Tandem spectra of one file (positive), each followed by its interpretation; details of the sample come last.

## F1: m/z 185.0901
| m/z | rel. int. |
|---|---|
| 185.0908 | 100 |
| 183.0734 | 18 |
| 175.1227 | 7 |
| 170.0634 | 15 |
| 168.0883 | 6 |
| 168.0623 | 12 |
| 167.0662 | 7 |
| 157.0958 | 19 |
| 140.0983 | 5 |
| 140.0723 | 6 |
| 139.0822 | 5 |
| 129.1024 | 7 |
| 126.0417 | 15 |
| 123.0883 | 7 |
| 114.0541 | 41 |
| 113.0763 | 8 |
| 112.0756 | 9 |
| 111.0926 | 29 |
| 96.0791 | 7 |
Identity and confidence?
Tentative composition C8H13N2O3+. This scan alone may not settle the call. (p = 0.79). RT = 4.7 min.
Annotated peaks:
  185.0908 = C8H13N2O3+ precursor
  157.0958 = C7H13N2O2+ loss of CO
  140.0723 = C7H10NO2+ loss of CH3NO
  129.1024 = C6H13N2O+ loss of C2O2
  114.0541 = C5H8NO2+ loss of C3H5NO
  112.0756 = C6H10NO+ loss of C2H3NO2
  111.0926 = C6H11N2+ loss of C2H2O3
  96.0791 = C6H10N+ loss of C2H3NO3

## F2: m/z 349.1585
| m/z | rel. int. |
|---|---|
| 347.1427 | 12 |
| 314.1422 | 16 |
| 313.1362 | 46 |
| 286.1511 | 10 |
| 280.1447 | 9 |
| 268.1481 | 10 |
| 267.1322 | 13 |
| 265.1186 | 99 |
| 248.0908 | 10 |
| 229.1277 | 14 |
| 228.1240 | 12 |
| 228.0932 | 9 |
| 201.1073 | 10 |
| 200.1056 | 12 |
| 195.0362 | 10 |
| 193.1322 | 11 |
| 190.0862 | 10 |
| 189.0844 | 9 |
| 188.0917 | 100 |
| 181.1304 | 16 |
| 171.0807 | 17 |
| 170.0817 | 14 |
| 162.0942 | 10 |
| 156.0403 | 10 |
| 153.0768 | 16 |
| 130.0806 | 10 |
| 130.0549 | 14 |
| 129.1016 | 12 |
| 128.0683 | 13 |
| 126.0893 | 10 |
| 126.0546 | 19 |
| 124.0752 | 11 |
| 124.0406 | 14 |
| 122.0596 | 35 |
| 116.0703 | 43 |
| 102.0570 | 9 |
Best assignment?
Neutral losses: 2 H2O to 313.1362. Fragments with one fitting formula: 116.0703 C5H10NO2+. RT = 2.4 min

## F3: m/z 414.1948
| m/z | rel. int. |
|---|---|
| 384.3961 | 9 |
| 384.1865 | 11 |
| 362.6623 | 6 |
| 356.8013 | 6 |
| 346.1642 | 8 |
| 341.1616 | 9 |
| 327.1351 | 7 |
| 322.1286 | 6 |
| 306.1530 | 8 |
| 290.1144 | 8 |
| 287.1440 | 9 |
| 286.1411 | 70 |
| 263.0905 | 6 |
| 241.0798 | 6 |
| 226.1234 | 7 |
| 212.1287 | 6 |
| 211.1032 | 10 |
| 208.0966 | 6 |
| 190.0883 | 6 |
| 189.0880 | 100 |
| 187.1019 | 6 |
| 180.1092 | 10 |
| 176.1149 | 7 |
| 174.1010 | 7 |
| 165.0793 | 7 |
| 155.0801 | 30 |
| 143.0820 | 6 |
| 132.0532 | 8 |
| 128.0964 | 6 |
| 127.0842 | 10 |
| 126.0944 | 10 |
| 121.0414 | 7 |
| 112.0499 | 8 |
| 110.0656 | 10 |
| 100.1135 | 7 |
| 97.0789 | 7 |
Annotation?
Neutral losses: CH2O to 384.1865. Fragments with one fitting formula: 100.1135 C6H14N+. RT = 3.9 min

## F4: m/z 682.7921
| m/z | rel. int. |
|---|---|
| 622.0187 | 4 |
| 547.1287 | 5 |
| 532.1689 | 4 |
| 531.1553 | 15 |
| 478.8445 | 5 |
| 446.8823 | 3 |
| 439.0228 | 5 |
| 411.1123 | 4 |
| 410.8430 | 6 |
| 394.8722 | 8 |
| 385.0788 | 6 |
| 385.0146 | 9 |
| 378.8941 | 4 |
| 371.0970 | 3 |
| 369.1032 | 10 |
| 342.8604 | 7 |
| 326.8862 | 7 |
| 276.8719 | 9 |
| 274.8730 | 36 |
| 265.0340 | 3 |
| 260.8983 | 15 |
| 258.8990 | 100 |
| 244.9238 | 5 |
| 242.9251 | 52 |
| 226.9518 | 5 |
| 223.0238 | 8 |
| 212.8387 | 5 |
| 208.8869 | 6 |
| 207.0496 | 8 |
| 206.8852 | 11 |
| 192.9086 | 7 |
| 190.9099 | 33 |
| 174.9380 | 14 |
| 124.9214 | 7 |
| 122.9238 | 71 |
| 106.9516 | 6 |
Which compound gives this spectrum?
Reads as inorganic or metal-containing ion. (p = 0.80). RT = 1.3 min

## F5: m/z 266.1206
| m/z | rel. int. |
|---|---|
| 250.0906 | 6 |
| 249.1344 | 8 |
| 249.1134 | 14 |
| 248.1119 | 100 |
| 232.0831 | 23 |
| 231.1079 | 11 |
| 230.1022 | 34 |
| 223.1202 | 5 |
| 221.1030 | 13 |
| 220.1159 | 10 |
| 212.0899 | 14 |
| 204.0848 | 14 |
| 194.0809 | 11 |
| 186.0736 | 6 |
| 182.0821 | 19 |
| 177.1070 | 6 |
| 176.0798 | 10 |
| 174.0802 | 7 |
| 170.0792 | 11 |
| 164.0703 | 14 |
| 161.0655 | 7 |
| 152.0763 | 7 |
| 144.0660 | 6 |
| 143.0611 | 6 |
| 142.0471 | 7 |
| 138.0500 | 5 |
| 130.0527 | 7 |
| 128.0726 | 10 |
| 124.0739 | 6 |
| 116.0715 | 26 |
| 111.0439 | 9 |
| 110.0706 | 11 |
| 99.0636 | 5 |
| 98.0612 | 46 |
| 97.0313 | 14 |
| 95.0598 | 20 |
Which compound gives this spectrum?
Neutral losses: H2O to 248.1119, CH2O2 to 220.1159, 3 H2O to 212.0899. Ranked ion formulas (unconfirmed): C10H20NO7+, score 0.77. The first would be C10H19NO7 as [M+H]+. If C10H20NO7+: assigned ions: 250.0906 C9H16NO7+, 248.1119 C10H18NO6+, 232.0831 C9H14NO6+, 230.1022 C10H16NO5+, 223.1202 C9H19O6+, 221.1030 C9H17O6+, 220.1159 C9H18NO5+, 212.0899 C10H14NO4+, 204.0848 C8H14NO5+, 194.0809 C10H12NO3+, 182.0821 C9H12NO3+, 170.0792 C8H12NO3+, 164.0703 C9H10NO2+, 144.0660 C6H10NO3+, 124.0739 C7H10NO+, 116.0715 C5H10NO2+, 111.0439 C6H7O2+, 98.0612 C5H8NO+. RT = 1.4 min

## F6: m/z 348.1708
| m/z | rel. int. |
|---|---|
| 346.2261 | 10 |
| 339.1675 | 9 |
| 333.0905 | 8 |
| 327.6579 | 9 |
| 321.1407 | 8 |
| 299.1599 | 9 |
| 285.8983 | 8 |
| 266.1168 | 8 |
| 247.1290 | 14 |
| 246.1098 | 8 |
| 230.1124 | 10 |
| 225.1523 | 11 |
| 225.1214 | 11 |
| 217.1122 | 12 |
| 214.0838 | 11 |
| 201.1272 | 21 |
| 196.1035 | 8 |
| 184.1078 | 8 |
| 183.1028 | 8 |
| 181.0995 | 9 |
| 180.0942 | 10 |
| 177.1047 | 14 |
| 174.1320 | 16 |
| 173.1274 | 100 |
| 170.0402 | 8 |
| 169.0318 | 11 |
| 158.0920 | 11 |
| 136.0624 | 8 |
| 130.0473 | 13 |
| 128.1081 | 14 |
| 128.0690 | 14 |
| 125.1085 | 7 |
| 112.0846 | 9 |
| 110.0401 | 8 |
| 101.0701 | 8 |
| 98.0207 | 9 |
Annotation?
Fragments with one fitting formula: 125.1085 C7H13N2+, 101.0701 C4H9N2O+. RT = 3.5 min

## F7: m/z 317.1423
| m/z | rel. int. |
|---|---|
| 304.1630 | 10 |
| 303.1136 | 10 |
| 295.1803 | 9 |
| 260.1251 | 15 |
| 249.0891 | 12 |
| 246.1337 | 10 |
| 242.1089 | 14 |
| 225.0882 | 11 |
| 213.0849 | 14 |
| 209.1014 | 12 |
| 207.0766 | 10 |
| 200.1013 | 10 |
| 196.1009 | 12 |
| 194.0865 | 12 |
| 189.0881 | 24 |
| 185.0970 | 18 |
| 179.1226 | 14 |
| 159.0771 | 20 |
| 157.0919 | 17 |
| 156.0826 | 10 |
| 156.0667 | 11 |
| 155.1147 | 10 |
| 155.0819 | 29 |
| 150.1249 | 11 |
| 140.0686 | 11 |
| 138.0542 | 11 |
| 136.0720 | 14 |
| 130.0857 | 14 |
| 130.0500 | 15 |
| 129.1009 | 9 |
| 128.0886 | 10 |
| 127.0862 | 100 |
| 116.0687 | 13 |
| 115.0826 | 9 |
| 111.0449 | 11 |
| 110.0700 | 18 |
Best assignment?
Neutral losses: C2H5NO2 to 242.1089. Fragments with one fitting formula: 116.0687 C5H10NO2+. RT = 1.8 min

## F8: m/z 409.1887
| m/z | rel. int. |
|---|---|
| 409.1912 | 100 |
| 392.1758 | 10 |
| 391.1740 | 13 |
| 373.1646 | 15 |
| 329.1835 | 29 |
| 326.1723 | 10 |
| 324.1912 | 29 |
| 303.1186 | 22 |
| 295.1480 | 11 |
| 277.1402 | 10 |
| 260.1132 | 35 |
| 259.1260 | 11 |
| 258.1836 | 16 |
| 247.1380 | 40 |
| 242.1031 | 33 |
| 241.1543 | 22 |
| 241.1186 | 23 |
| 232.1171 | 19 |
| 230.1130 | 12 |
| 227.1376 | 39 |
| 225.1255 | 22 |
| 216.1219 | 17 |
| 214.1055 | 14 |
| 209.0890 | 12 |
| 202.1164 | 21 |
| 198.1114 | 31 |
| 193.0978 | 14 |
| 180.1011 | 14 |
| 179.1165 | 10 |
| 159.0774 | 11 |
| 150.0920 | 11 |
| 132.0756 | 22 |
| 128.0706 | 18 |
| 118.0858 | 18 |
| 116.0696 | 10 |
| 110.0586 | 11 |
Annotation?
Neutral losses: 2 H2O to 373.1646, C6H10O5 to 247.1380. Fragments with one fitting formula: 118.0858 C5H12NO2+, 116.0696 C5H10NO2+. Ranked ion formulas (unconfirmed): C22H25N4O4+, score 0.12. RT = 1.6 min

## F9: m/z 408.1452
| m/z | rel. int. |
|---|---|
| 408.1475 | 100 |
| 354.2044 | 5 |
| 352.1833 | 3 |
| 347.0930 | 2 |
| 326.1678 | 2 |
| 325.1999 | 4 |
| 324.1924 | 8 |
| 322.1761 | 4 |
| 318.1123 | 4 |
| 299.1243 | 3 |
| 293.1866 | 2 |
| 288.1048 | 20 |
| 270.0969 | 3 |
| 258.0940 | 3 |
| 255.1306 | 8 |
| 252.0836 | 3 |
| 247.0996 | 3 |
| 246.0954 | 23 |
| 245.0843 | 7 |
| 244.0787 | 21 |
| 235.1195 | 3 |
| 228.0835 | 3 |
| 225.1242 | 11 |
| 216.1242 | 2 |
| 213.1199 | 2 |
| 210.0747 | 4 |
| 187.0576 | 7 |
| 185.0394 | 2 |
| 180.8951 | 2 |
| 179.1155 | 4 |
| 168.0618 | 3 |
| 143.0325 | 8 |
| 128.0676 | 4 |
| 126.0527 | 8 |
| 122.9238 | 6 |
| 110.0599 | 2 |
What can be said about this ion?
Neutral losses: C6H10O5 to 246.0954, C6H12O6 to 228.0835. RT = 1.4 min

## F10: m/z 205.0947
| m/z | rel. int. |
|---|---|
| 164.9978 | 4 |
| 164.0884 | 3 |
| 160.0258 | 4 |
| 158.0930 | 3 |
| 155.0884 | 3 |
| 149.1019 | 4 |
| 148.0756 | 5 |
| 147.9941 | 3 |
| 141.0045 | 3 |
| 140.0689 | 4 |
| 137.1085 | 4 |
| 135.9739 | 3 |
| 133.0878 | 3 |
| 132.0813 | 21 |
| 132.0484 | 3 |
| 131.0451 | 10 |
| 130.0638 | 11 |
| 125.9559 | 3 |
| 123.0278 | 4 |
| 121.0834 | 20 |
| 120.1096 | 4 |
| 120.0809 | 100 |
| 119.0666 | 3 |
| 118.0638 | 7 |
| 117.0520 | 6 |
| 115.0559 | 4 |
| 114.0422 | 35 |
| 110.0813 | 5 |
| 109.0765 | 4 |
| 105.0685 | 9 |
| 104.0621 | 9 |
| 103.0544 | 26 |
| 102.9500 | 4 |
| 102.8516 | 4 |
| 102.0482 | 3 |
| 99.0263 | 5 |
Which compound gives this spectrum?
C11H13N2O2+; most likely C11H12N2O2 as [M+H]+. No structure assigned. Likely class: Carboxylic acids and derivatives. (p = 0.89). RT = 8.8 min.
Candidates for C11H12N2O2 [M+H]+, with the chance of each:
  O=C1CNC(=O)C(Cc2ccccc2)N1 (0.16)
  3-[(1S)-1-amino-2-phenylethyl]-4H-1,2-oxazol-5-one, NC(Cc1ccccc1)C1=NOC(=O)C1 (0.04)
  other (0.80)
Annotated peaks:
  148.0756 = C9H10NO+ loss of C2H3NO
  140.0689 = C7H10NO2+ loss of C4H3N
  132.0813 = C9H10N+ loss of C2H3NO2
  130.0638 = C9H8N+ loss of C2H5NO2
  120.0809 = C8H10N+ loss of C3H3NO2
  118.0638 = C8H8N+ loss of C3H5NO2
  115.0559 = C9H7+ loss of C2H6N2O2
  105.0685 = C8H9+
  103.0544 = C8H7+

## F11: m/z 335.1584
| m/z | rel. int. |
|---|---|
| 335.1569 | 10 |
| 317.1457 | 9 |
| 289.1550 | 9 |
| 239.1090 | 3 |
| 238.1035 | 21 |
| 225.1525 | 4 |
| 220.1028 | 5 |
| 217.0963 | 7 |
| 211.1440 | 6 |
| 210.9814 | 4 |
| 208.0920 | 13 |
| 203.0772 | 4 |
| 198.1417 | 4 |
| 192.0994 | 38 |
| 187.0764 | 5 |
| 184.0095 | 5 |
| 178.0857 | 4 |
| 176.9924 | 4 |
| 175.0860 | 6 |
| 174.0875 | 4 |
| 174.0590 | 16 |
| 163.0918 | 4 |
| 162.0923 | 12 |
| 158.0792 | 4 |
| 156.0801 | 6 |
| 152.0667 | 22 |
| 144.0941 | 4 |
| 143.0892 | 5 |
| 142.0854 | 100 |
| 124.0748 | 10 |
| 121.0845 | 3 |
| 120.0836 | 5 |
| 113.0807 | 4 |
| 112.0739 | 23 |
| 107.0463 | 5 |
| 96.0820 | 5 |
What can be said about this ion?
C17H23N2O5+; most likely C17H22N2O5 as [M+H]+. No structure assigned. This scan alone may not settle the call. (p = 0.79). RT = 9.3 min.
Annotated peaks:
  335.1569 = C17H23N2O5+ precursor
  289.1550 = C16H21N2O3+ loss of CH2O2
  217.0963 = C12H13N2O2+
  211.1440 = C11H19N2O2+
  187.0764 = C12H11O2+
  175.0860 = C10H11N2O+
  162.0923 = C10H12NO+
  156.0801 = C11H10N+
  142.0854 = C7H12NO2+
  124.0748 = C7H10NO+
  112.0739 = C6H10NO+
  107.0463 = C2H7N2O3+
  96.0820 = C6H10N+

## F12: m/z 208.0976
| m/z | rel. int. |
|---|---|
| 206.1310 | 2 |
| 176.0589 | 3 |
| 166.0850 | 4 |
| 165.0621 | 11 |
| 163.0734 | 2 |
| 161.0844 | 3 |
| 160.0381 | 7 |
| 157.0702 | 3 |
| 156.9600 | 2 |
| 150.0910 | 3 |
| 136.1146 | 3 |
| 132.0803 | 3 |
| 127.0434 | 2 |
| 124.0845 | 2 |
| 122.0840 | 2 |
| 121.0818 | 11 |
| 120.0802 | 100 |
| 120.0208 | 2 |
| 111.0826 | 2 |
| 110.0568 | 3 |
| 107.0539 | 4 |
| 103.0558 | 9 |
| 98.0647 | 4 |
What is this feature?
Likely N-acetylphenylalanine, CC(=O)NC(Cc1ccccc1)C(=O)O (C11H13NO3, [M+H]+). (p = 0.79). RT = 9.8 min.
Candidates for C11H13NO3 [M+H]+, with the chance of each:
  N-acetylphenylalanine, CC(=O)NC(Cc1ccccc1)C(=O)O (0.79)
  other (0.21)
Annotated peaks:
  166.0850 = C9H12NO2+ loss of C2H2O
  160.0381 = C9H6NO2+ loss of C2H8O
  120.0802 = C8H10N+ phenylalanine immonium
  103.0558 = C8H7+

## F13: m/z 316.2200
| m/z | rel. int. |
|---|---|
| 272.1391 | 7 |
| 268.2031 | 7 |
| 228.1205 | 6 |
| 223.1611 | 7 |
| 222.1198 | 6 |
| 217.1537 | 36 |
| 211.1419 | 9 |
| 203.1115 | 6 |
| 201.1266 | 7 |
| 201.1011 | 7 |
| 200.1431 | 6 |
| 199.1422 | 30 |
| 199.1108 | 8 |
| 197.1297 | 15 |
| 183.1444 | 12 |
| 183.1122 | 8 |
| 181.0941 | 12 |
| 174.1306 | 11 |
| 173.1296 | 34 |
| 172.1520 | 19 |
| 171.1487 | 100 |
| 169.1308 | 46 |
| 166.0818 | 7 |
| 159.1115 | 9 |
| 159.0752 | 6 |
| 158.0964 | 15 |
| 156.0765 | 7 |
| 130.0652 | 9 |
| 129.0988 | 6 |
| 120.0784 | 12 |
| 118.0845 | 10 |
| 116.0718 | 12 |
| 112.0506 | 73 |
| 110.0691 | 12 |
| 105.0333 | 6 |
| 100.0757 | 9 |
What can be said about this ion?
Fragments with one fitting formula: 118.0845 C5H12NO2+, 116.0718 C5H10NO2+. RT = 8.4 min

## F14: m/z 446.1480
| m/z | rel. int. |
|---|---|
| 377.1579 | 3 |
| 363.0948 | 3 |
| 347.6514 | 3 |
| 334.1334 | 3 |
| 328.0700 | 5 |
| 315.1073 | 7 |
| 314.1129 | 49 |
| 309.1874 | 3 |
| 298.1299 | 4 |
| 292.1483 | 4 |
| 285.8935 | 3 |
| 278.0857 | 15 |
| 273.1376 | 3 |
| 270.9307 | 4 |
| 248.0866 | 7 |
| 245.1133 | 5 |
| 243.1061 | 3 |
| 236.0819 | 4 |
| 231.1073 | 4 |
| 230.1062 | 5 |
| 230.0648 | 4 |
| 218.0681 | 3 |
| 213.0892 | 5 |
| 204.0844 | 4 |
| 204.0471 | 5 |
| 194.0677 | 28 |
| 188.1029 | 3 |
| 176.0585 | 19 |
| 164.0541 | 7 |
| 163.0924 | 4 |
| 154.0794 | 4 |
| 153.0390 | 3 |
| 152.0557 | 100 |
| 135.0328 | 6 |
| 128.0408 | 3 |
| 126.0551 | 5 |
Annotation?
Ranked ion formulas (unconfirmed): C21H25N3O6P+, score 0.08. RT = 5.1 min

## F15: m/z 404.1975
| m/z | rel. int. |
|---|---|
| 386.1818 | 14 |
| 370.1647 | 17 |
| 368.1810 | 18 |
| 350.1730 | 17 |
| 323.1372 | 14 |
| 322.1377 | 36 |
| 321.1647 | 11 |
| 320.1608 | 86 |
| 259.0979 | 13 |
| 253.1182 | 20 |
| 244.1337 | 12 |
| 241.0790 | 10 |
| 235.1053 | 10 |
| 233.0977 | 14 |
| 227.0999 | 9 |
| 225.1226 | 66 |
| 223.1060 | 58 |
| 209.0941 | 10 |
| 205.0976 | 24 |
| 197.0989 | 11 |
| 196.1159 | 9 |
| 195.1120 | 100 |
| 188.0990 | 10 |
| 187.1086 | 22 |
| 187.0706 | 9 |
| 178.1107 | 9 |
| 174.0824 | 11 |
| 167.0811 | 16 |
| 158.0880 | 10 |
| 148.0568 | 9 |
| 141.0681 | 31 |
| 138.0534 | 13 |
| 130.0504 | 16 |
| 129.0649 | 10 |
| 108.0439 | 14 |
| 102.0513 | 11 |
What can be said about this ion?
Ranked ion formulas (unconfirmed): C24H26N3O3+, score 0.50. RT = 2.3 min

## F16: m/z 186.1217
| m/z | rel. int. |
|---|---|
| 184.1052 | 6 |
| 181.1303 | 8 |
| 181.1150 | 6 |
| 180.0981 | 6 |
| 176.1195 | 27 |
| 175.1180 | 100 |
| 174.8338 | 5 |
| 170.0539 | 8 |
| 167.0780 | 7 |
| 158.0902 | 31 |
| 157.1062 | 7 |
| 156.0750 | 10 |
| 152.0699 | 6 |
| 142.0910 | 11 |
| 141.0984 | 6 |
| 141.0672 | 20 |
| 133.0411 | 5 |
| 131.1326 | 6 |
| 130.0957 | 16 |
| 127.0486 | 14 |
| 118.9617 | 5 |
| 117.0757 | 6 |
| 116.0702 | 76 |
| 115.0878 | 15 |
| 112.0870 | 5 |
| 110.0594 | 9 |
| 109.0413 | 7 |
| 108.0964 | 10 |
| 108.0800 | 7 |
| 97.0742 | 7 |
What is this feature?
Neutral losses: C2H4 to 158.0902, C3H9N to 127.0486. Fragments with one fitting formula: 130.0957 C5H12N3O+, 116.0702 C5H10NO2+. RT = 2.1 min

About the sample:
Organism listed for the study: Colostethus panamansis
Instrument: maXis
Study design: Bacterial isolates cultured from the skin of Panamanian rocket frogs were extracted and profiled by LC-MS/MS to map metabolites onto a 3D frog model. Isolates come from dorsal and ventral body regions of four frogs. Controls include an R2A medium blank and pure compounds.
Medium: R2A broth
Setting: ventral skin
Extract: ethyl acetate
Title: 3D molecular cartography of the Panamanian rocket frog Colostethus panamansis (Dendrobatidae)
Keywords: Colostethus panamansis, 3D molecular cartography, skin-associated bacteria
